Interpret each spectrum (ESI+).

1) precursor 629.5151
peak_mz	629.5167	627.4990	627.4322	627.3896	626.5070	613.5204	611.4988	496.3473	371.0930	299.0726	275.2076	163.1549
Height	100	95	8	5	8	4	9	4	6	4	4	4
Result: Ion formula C38H70NaO5+; adduct and structure open. Another ion of the same compound would help confirm this. tR 799 s.

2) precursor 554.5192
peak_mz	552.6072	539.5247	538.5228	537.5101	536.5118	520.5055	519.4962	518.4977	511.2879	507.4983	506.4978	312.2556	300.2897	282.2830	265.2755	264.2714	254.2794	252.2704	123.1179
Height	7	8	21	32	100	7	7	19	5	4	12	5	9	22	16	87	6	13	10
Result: Ion formula C34H68NO4+; adduct and structure open. Confidence 1.00. tR 799 s.
Peaks: 123.1179 C9H15+; 252.2704 C17H34N+; 264.2714 C18H34N+; 282.2830 C18H36NO+; 300.2897 C18H38NO2+; 312.2556 C18H34NO3+; 506.4978 C33H64NO2+ (CH4O2 lost); 518.4977 C34H64NO2+ (2 H2O lost)

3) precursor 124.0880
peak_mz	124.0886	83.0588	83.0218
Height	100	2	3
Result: Ion formula C6H10N3+; adduct and structure open. A better scan would help confirm this. tR 799 s.

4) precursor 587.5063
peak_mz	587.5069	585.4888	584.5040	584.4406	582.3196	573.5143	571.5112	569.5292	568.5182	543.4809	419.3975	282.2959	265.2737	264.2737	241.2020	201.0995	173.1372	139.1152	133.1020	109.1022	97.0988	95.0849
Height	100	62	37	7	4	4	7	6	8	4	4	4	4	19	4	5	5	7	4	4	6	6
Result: Ion formula probably C38H67O4+. A better scan would help confirm this. tR 800 s.

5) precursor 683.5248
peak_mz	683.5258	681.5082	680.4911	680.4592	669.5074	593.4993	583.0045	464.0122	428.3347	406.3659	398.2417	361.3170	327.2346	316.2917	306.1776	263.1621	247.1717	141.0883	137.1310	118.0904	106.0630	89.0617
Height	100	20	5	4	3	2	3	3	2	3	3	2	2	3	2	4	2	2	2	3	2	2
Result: Ion formula probably C41H72NaO6+. Another ion of the same compound would help confirm this. tR 800 s.

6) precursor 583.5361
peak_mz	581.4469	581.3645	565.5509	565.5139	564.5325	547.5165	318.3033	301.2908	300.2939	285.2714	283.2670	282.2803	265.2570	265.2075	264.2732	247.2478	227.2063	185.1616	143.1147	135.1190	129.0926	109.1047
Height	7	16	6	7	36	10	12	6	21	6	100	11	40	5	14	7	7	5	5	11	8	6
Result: Ion formula probably C36H71O5+. A better scan would help confirm this. tR 804 s.

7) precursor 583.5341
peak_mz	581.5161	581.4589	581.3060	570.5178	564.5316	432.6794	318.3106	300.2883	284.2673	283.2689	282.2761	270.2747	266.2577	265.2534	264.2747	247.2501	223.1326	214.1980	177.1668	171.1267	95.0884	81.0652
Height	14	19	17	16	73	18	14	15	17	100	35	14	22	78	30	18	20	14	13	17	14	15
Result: Ion formula probably C36H71O5+. A better scan would help confirm this. Much of the strong signal is not assigned to this ion. tR 807 s.

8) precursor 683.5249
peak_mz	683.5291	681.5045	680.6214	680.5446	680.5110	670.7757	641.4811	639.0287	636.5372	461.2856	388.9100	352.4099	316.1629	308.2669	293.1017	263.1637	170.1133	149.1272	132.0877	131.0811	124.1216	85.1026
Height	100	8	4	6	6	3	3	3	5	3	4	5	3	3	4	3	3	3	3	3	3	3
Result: Mass differences fit C3H6 to 641.4811. Low-mass fragments fit 149.1272 C6H17N2O2+, 85.1026 C6H13+. tR 808 s.

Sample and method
Species: Mus musculus
Mass spectrometer: maXis
Preparation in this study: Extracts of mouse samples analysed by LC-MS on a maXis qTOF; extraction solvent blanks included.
Sample: model: MUP-uPA
Project: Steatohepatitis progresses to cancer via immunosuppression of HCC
